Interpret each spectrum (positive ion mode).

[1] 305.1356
Mz 305.1358 Int 999 (C15H22NaO5+ precursor) / Mz 287.1639 Int 253 / Mz 287.1311 Int 18 / Mz 269.1530 Int 13 / Mz 259.1692 Int 15 / Mz 259.1321 Int 15 / Mz 247.0939 Int 50 (C12H16NaO4+ loss of C3H6O) / Mz 245.1541 Int 35 / Mz 245.1148 Int 232 (C13H18NaO3+ loss of C2H4O2) / Mz 231.1382 Int 13 (C15H19O2+ loss of H3NaO3) / Mz 229.1224 Int 11 (C15H17O2+ loss of H5NaO3) / Mz 217.1220 Int 14 (C14H17O2+ loss of CH5NaO3) / Mz 213.1288 Int 14 / Mz 203.1067 Int 29 (C13H15O2+) / Mz 201.1276 Int 11 (C14H17O+) / Mz 199.1123 Int 14 (C14H15O+) / Mz 189.0915 Int 15 (C12H13O2+) / Mz 185.1329 Int 14 (C14H17+) / Mz 175.1120 Int 32 (C12H15O+) / Mz 171.1171 Int 15 (C13H15+) / Mz 163.0762 Int 15 (C10H11O2+) / Mz 159.1176 Int 12 (C12H15+) / Mz 151.0759 Int 15 (C9H11O2+) / Mz 143.0863 Int 23 (C11H11+) / Mz 135.0803 Int 12 (C9H11O+) / Mz 133.1014 Int 26 (C10H13+) / Mz 125.0959 Int 15 (C8H13O+) / Mz 121.1014 Int 14 (C9H13+) / Mz 109.0650 Int 23 (C7H9O+) / Mz 107.0856 Int 38 (C8H11+) / Mz 105.0701 Int 16 (C8H9+) / Mz 95.0491 Int 11 (C6H7O+) / Mz 93.0701 Int 30 (C7H9+) / Mz 91.0543 Int 25 (C7H7+) / Mz 83.0493 Int 12 (C5H7O+) / Mz 81.0702 Int 13 (C6H9+)
Ion C15H22NaO5+, likely [M+Na]+ of C15H22O5; structure open. This scan alone may not settle the call. Estimated probability 0.86. Eluted at 389 s.

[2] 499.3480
Mz 447.3530 Int 168 / Mz 420.2277 Int 28 / Mz 249.1712 Int 26 / Mz 226.1298 Int 24 / Mz 205.1437 Int 46 (C10H21O4+) / Mz 201.1617 Int 27 / Mz 191.1278 Int 42 (C9H19O4+) / Mz 175.1325 Int 44 (C9H19O3+) / Mz 173.1176 Int 24 / Mz 161.1175 Int 234 (C8H17O3+) / Mz 155.1068 Int 46 (C9H15O2+) / Mz 147.1019 Int 374 (C7H15O3+) / Mz 133.0862 Int 261 (C6H13O3+) / Mz 117.0909 Int 235 (C6H13O2+) / Mz 115.0759 Int 93 (C6H11O2+) / Mz 113.0598 Int 30 / Mz 103.0755 Int 999 (C5H11O2+) / Mz 102.0906 Int 25 / Mz 101.0598 Int 259 (C5H9O2+) / Mz 99.9787 Int 25 / Mz 99.0806 Int 101 (C6H11O+) / Mz 97.0652 Int 47 (C6H9O+) / Mz 92.1224 Int 21 / Mz 89.9248 Int 22 / Mz 89.0598 Int 866 (C4H9O2+) / Mz 87.0803 Int 35 / Mz 87.0443 Int 99 (C4H7O2+) / Mz 85.0649 Int 40 / Mz 83.0491 Int 28 / Mz 81.1174 Int 21 / Mz 75.0444 Int 54 (C3H7O2+)
Ion C24H51O10+, likely [M+H]+ of C24H50O10; structure open. Estimated probability 0.88. Eluted at 393 s.

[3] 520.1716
Mz 502.1632 Int 111 (C27H24N3O7+ loss of H2O) / Mz 488.1432 Int 105 / Mz 470.1349 Int 999 (C26H20N3O6+ loss of CH6O2) / Mz 452.1242 Int 286 (C26H18N3O5+ loss of CH8O3) / Mz 447.1419 Int 116 (C24H21N3O6+•) / Mz 444.1561 Int 329 (C25H22N3O5+ loss of C2H4O3) / Mz 442.1389 Int 93 (C25H20N3O5+ loss of C2H6O3) / Mz 428.1244 Int 172 (C24H18N3O5+ loss of C3H8O3) / Mz 426.1459 Int 547 (C25H20N3O4+ loss of C2H6O4) / Mz 424.1301 Int 240 (C25H18N3O4+ loss of C2H8O4) / Mz 416.1609 Int 108 (C24H22N3O4+) / Mz 408.1348 Int 189 (C25H18N3O3+) / Mz 402.1467 Int 106 / Mz 400.1296 Int 171 (C23H18N3O4+) / Mz 398.1519 Int 177 (C26H22O4+•) / Mz 396.1360 Int 105 / Mz 384.1341 Int 110 (C23H18N3O3+) / Mz 380.1399 Int 112 (C24H18N3O2+) / Mz 339.0968 Int 102 (C18H15N2O5+) / Mz 333.0875 Int 120 (C19H13N2O4+) / Mz 321.0871 Int 269 (C18H13N2O4+) / Mz 320.0782 Int 104 / Mz 309.0867 Int 197 (C17H13N2O4+) / Mz 295.1079 Int 165 (C17H15N2O3+) / Mz 294.0992 Int 232 (C17H14N2O3+•) / Mz 293.0918 Int 164 (C17H13N2O3+) / Mz 281.0917 Int 134 (C16H13N2O3+) / Mz 276.0498 Int 149 (C13H10NO6+) / Mz 266.1052 Int 99 / Mz 265.0973 Int 214 (C16H13N2O2+) / Mz 257.0923 Int 177 (C14H13N2O3+) / Mz 253.0969 Int 116 (C15H13N2O2+) / Mz 214.0501 Int 112 (C12H8NO3+) / Mz 204.0657 Int 310 (C11H10NO3+) / Mz 166.0504 Int 93 (C8H8NO3+) / Mz 150.0552 Int 353 (C8H8NO2+)
Tentative composition C27H26N3O8+. Estimated probability 0.70. Eluted at 394 s.

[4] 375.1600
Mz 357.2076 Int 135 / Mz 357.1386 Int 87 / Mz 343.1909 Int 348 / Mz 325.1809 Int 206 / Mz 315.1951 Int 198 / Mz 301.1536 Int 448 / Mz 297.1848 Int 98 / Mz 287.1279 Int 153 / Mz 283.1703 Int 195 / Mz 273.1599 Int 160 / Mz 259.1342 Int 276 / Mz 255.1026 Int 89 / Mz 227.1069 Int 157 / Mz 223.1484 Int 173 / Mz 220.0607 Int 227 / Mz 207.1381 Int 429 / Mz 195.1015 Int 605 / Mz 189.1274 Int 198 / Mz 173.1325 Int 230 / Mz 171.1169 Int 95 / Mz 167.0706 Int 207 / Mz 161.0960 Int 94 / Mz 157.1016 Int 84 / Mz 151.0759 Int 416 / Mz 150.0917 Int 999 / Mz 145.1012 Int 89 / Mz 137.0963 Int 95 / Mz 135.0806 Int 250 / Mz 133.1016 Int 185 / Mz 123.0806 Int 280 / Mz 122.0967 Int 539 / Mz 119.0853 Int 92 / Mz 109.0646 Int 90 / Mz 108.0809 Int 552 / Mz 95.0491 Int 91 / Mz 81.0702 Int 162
Low-mass fragments fit 173.1325 C13H17+, 171.1169 C13H15+, 167.0706 C9H11O3+, 157.1016 C12H13+, 151.0759 C9H11O2+, 150.0917 C9H12NO+, 145.1012 C11H13+, 137.0963 C9H13O+, 135.0806 C9H11O+, 133.1016 C10H13+, 123.0806 C8H11O+, 122.0967 C8H12N+, 119.0853 C9H11+, 109.0646 C7H9O+, 108.0809 C7H10N+, 95.0491 C6H7O+, 81.0702 C6H9+. No confident formula. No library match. Eluted at 399 s.

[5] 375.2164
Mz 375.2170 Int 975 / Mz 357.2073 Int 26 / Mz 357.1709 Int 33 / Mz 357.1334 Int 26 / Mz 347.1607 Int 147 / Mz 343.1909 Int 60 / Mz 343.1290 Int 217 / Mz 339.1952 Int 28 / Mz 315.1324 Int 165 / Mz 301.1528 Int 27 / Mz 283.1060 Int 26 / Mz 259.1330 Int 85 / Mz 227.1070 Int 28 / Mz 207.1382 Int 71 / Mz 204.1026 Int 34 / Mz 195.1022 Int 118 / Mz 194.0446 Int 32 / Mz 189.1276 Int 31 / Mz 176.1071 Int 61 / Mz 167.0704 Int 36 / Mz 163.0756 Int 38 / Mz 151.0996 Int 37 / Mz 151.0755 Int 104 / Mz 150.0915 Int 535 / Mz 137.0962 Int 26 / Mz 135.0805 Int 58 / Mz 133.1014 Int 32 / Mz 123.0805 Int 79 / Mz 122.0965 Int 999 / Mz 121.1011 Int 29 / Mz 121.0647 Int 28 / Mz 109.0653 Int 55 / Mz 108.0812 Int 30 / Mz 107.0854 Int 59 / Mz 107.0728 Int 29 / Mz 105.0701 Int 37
Composition C22H31O5+; not identified further. This scan alone may not settle the call. Some main peaks are unassigned, so the spectrum may be mixed. Eluted at 400 s.

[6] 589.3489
Mz 589.3524 Int 182 (C32H49N2O8+ precursor) / Mz 545.3593 Int 999 (C31H49N2O6+ loss of CO2) / Mz 527.3481 Int 157 (C31H47N2O5+ loss of CH2O3) / Mz 509.3360 Int 32 / Mz 468.3119 Int 31 / Mz 450.3012 Int 32 / Mz 336.2532 Int 60 (C20H34NO3+) / Mz 318.2425 Int 26 / Mz 250.1804 Int 30 / Mz 214.1441 Int 27 / Mz 196.1339 Int 66 (C11H18NO2+) / Mz 178.1228 Int 88 (C11H16NO+) / Mz 168.1386 Int 24 / Mz 168.1023 Int 86 (C9H14NO2+) / Mz 159.1176 Int 27 / Mz 150.0917 Int 54 (C9H12NO+) / Mz 133.1013 Int 36 / Mz 131.0856 Int 24 / Mz 122.0966 Int 23 / Mz 119.0857 Int 31 / Mz 114.0915 Int 66 (C6H12NO+) / Mz 107.0860 Int 23 / Mz 105.0701 Int 80 (C8H9+) / Mz 96.0810 Int 32 / Mz 94.0652 Int 47 (C6H8N+) / Mz 93.0699 Int 33 / Mz 91.0543 Int 50 (C7H7+) / Mz 83.0492 Int 22 / Mz 79.0546 Int 59 (C6H7+)
Tentative composition C32H49N2O8+. Estimated probability 0.79. Eluted at 400 s.

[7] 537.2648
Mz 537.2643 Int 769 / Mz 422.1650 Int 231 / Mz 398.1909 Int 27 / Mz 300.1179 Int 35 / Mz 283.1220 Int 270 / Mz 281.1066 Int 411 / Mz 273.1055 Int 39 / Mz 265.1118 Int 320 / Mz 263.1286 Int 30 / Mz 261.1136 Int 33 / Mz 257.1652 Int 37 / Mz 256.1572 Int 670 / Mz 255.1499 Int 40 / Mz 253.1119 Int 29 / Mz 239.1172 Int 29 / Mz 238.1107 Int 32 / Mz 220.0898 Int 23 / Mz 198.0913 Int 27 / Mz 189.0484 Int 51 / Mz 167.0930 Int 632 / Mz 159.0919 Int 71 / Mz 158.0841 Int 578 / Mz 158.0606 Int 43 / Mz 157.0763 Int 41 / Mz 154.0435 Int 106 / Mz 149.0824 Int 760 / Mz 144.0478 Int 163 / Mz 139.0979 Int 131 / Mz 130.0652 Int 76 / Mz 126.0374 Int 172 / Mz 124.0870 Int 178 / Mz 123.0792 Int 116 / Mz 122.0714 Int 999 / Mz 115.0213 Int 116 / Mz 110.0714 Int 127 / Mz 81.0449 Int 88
Low-mass fragments fit 167.0930 C7H11N4O+, 159.0919 C10H11N2+, 149.0824 C7H9N4+, 139.0979 C6H11N4+, 130.0652 C9H8N+, 124.0870 C6H10N3+, 122.0714 C6H8N3+, 110.0714 C5H8N3+, 81.0449 C4H5N2+. Candidate ion formulas, none certain: C28H37N6O3S+, score 0.11. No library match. Eluted at 402 s.

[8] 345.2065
Mz 345.2075 Int 999 (C21H29O4+ precursor) / Mz 327.1923 Int 61 / Mz 327.1318 Int 115 / Mz 313.1800 Int 33 (C20H25O3+ loss of CH4O) / Mz 299.1383 Int 39 / Mz 295.1694 Int 36 (C20H23O2+ loss of CH6O2) / Mz 289.1430 Int 68 (C17H21O4+ loss of C4H8) / Mz 285.1849 Int 41 (C19H25O2+ loss of C2H4O2) / Mz 285.1234 Int 139 / Mz 281.1901 Int 32 (C20H25O+ loss of CH2O2 + H2O) / Mz 271.1702 Int 33 (C18H23O2+ loss of C3H6O2) / Mz 257.1169 Int 138 (C16H17O3+ loss of C5H12O) / Mz 253.1583 Int 83 (C18H21O+ loss of C3H8O3) / Mz 243.1137 Int 63 / Mz 239.1073 Int 45 / Mz 229.1223 Int 46 (C15H17O2+) / Mz 215.1073 Int 44 (C14H15O2+) / Mz 211.1127 Int 62 (C15H15O+) / Mz 205.1229 Int 67 (C13H17O2+) / Mz 197.0967 Int 51 (C14H13O+) / Mz 193.1229 Int 38 (C12H17O2+) / Mz 187.1116 Int 61 (C13H15O+) / Mz 171.1172 Int 32 (C13H15+) / Mz 169.1013 Int 44 (C13H13+) / Mz 161.1329 Int 31 (C12H17+) / Mz 161.0967 Int 39 (C11H13O+) / Mz 159.1171 Int 96 (C12H15+) / Mz 159.0801 Int 31 (C11H11O+) / Mz 157.1014 Int 59 (C12H13+) / Mz 149.0599 Int 104 (C9H9O2+) / Mz 137.0599 Int 136 (C8H9O2+) / Mz 135.0806 Int 37 (C9H11O+) / Mz 133.1015 Int 35 (C10H13+) / Mz 122.0602 Int 101 / Mz 121.0649 Int 31 (C8H9O+) / Mz 95.0494 Int 43 (C6H7O+)
Ion C21H29O4+, likely [M+H]+ of C21H28O4; structure open. Estimated probability 0.71. Eluted at 403 s.

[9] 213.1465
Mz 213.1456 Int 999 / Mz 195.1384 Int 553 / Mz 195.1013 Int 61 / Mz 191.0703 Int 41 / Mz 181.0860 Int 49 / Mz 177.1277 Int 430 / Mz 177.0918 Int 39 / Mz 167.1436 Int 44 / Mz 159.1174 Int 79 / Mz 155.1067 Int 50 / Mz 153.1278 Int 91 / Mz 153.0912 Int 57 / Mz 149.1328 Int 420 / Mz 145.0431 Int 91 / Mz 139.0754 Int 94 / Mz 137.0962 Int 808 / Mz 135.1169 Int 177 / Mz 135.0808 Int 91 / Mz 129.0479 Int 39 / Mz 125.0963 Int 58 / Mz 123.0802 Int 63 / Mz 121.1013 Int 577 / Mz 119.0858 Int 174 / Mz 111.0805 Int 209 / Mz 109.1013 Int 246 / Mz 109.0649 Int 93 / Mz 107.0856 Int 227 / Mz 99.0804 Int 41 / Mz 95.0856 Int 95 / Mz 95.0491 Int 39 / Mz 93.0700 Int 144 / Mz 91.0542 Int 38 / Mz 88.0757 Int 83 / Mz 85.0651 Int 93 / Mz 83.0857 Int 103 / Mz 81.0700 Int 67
Low-mass fragments fit 155.1067 C9H15O2+, 137.0962 C9H13O+, 123.0802 C8H11O+, 99.0804 C6H11O+. No confident formula. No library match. Eluted at 405 s.

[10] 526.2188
Mz 498.2238 Int 193 (C26H32N3O7+ loss of CO) / Mz 377.1352 Int 214 (C18H21N2O7+) / Mz 375.1193 Int 324 (C18H19N2O7+) / Mz 345.1086 Int 58 (C17H17N2O6+) / Mz 343.0932 Int 39 / Mz 337.1394 Int 27 / Mz 323.1236 Int 40 / Mz 317.1132 Int 113 (C16H17N2O5+) / Mz 315.0972 Int 170 (C16H15N2O5+) / Mz 301.1546 Int 34 / Mz 299.1024 Int 34 / Mz 297.0867 Int 39 / Mz 271.1078 Int 46 (C15H15N2O3+) / Mz 269.0918 Int 28 / Mz 255.0768 Int 29 / Mz 190.0867 Int 21 / Mz 176.1073 Int 56 (C11H14NO+) / Mz 150.0917 Int 45 (C9H12NO+) / Mz 124.1123 Int 150 (C8H14N+) / Mz 122.0966 Int 999 (C8H12N+) / Mz 107.0728 Int 34
Tentative composition C27H32N3O8+. Estimated probability 0.61. Eluted at 407 s.

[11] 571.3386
Mz 571.3372 Int 264 (C32H47N2O7+ precursor) / Mz 527.3492 Int 999 (C31H47N2O5+ loss of CO2) / Mz 509.3372 Int 105 (C31H45N2O4+ loss of CH2O3) / Mz 485.3392 Int 29 / Mz 468.3096 Int 24 / Mz 450.3026 Int 30 / Mz 318.2430 Int 64 (C20H32NO2+) / Mz 300.2327 Int 25 / Mz 196.1334 Int 30 / Mz 178.1235 Int 89 (C11H16NO+) / Mz 150.1283 Int 55 (C10H16N+) / Mz 150.0917 Int 97 (C9H12NO+) / Mz 145.1017 Int 21 / Mz 133.1013 Int 26 / Mz 133.0650 Int 32 / Mz 119.0852 Int 24 / Mz 117.0544 Int 21 / Mz 107.0858 Int 25 / Mz 105.0698 Int 33 / Mz 96.0813 Int 30 / Mz 94.0653 Int 32 / Mz 93.0701 Int 29
Ion C32H47N2O7+, likely [M+H]+ of C32H46N2O7; structure open. Estimated probability 0.88. Eluted at 408 s.

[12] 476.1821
Mz 416.2128 Int 219 / Mz 359.1233 Int 39 / Mz 341.1147 Int 61 (C18H17N2O5+) / Mz 315.1334 Int 196 (C17H19N2O4+) / Mz 313.1176 Int 64 (C17H17N2O4+) / Mz 299.1027 Int 88 (C16H15N2O4+) / Mz 297.1230 Int 119 (C17H17N2O3+) / Mz 276.1285 Int 23 / Mz 255.1135 Int 29 / Mz 236.0973 Int 30 / Mz 235.0943 Int 29 / Mz 225.1029 Int 28 / Mz 180.0660 Int 30 / Mz 162.0552 Int 999 (C9H8NO2+) / Mz 136.0758 Int 218 (C8H10NO+) / Mz 134.0601 Int 57 (C8H8NO+) / Mz 94.0652 Int 100 (C6H8N+) / Mz 79.0545 Int 28
Tentative composition C26H26N3O6+. Estimated probability 0.53. Eluted at 408 s.

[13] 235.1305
Mz 235.1318 Int 999 (C12H20NaO3+ precursor) / Mz 217.1575 Int 114 / Mz 217.1238 Int 87 / Mz 203.1068 Int 267 / Mz 193.1226 Int 59 (C12H17O2+ loss of H3NaO) / Mz 189.1276 Int 128 / Mz 179.1069 Int 78 (C11H15O2+ loss of CH5NaO) / Mz 177.1275 Int 69 (C12H17O+ loss of H3NaO2) / Mz 175.1483 Int 191 / Mz 175.1118 Int 112 (C12H15O+ loss of H5NaO2) / Mz 175.0755 Int 50 / Mz 171.1171 Int 95 / Mz 161.1325 Int 90 (C12H17+ loss of H3NaO3) / Mz 161.0963 Int 97 (C11H13O+ loss of CH7NaO2) / Mz 159.1172 Int 105 (C12H15+ loss of H5NaO3) / Mz 157.1014 Int 117 (C12H13+ loss of H7NaO3) / Mz 151.0754 Int 49 (C9H11O2+ loss of C3H9NaO) / Mz 149.0963 Int 49 (C10H13O+ loss of C2H7NaO2) / Mz 147.1174 Int 89 (C11H15+ loss of CH5NaO3) / Mz 147.0806 Int 88 (C10H11O+ loss of C2H9NaO2) / Mz 145.1013 Int 57 (C11H13+ loss of CH7NaO3) / Mz 137.0964 Int 53 (C9H13O+ loss of C3H7NaO2) / Mz 137.0599 Int 58 (C8H9O2+ loss of C4H11NaO) / Mz 135.0805 Int 58 (C9H11O+) / Mz 133.1012 Int 130 (C10H13+) / Mz 123.0804 Int 62 (C8H11O+) / Mz 123.0442 Int 304 (C7H7O2+) / Mz 121.1012 Int 52 (C9H13+) / Mz 119.0858 Int 147 (C9H11+) / Mz 109.1011 Int 89 (C8H13+) / Mz 109.0649 Int 69 (C7H9O+) / Mz 107.0857 Int 129 (C8H11+) / Mz 105.0699 Int 109 (C8H9+) / Mz 95.0857 Int 84 (C7H11+) / Mz 93.0699 Int 68 (C7H9+) / Mz 81.0701 Int 144 (C6H9+)
Tentative composition C12H20NaO3+. This scan alone may not settle the call. Estimated probability 0.76. Eluted at 411 s.

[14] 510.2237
Mz 496.2084 Int 112 (C26H30N3O7+ loss of CH2) / Mz 492.2123 Int 66 (C27H30N3O6+ loss of H2O) / Mz 478.1980 Int 611 (C26H28N3O6+ loss of CH4O) / Mz 460.1861 Int 34 / Mz 450.2017 Int 21 / Mz 436.1868 Int 80 (C24H26N3O5+ loss of C3H6O2) / Mz 373.1398 Int 109 (C19H21N2O6+) / Mz 359.1246 Int 116 (C18H19N2O6+) / Mz 353.1139 Int 21 / Mz 341.1139 Int 246 (C18H17N2O5+) / Mz 329.1130 Int 39 / Mz 327.1340 Int 414 (C18H19N2O4+) / Mz 323.1027 Int 145 (C18H15N2O4+) / Mz 313.1180 Int 120 (C17H17N2O4+) / Mz 309.1230 Int 999 (C18H17N2O3+) / Mz 299.1385 Int 29 / Mz 299.1024 Int 54 (C16H15N2O4+) / Mz 281.1284 Int 257 (C17H17N2O2+) / Mz 253.1342 Int 24 / Mz 206.0814 Int 263 (C11H12NO3+) / Mz 204.0658 Int 326 (C11H10NO3+) / Mz 192.0653 Int 26 / Mz 190.0501 Int 168 (C10H8NO3+) / Mz 174.0552 Int 206 (C10H8NO2+) / Mz 172.0393 Int 102 (C10H6NO2+) / Mz 168.0658 Int 300 (C8H10NO3+) / Mz 160.0399 Int 21 / Mz 150.0916 Int 390 (C9H12NO+) / Mz 146.0601 Int 91 (C9H8NO+) / Mz 136.0756 Int 33 / Mz 122.0964 Int 26 / Mz 108.0809 Int 695 (C7H10N+) / Mz 108.0445 Int 57 (C6H6NO+)
Tentative composition C27H32N3O7+. Estimated probability 0.85. Eluted at 411 s.

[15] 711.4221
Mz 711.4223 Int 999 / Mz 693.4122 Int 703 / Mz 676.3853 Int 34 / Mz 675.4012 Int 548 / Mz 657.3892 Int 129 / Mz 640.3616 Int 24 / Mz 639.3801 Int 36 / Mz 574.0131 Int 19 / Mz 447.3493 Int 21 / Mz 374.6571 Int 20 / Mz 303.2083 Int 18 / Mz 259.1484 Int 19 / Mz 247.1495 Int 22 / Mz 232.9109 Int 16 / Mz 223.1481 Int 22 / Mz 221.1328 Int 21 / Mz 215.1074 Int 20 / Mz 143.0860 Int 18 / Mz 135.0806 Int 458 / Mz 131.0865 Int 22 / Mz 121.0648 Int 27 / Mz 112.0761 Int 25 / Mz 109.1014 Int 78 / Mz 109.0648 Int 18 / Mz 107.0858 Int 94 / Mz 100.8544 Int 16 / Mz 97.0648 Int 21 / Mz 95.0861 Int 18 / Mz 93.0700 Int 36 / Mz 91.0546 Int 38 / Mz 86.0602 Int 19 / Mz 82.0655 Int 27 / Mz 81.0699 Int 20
Neutral losses: H2O to 693.4122, 2 H2O to 675.4012, 3 H2O to 657.3892. Candidate ion formulas, none certain: C40H59N2O9+, score 0.65. If right, neutral C40H58N2O9, [M+H]+. Under C40H59N2O9+: fragment formulas: 693.4122 C40H57N2O8+, 676.3853 C40H54NO8+, 675.4012 C40H55N2O7+, 657.3892 C40H53N2O6+, 639.3801 C40H51N2O5+, 135.0806 C9H11O+, 109.1014 C8H13+, 107.0858 C8H11+, 93.0700 C7H9+, 91.0546 C7H7+. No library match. Eluted at 411 s.

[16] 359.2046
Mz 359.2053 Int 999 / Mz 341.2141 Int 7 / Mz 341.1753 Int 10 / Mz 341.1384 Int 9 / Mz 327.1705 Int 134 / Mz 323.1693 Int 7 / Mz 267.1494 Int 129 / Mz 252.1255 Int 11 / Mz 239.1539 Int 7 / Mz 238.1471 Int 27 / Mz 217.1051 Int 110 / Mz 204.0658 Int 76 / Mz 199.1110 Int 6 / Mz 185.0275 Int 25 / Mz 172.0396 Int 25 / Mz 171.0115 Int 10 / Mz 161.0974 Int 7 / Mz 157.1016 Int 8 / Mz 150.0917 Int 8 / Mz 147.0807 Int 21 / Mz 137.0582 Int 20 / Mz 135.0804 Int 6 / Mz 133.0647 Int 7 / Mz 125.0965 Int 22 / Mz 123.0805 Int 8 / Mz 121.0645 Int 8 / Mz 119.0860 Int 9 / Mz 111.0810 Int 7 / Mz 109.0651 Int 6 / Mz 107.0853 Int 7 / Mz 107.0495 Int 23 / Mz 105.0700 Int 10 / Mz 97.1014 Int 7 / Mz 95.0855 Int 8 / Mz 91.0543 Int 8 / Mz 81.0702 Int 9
Tentative composition C16H32NaO7+. This scan alone may not settle the call. Eluted at 412 s.

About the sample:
Organism or sample type: Pseudo-nitzschia galaxiae
Mass spectrometer: Q-Exactive
Preparation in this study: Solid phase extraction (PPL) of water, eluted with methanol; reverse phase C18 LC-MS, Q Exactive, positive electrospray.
Extract: filtered (DOM)
Material: culture dissolved organic matter
Data set: Pseudonitzschia Metabolomes
Repository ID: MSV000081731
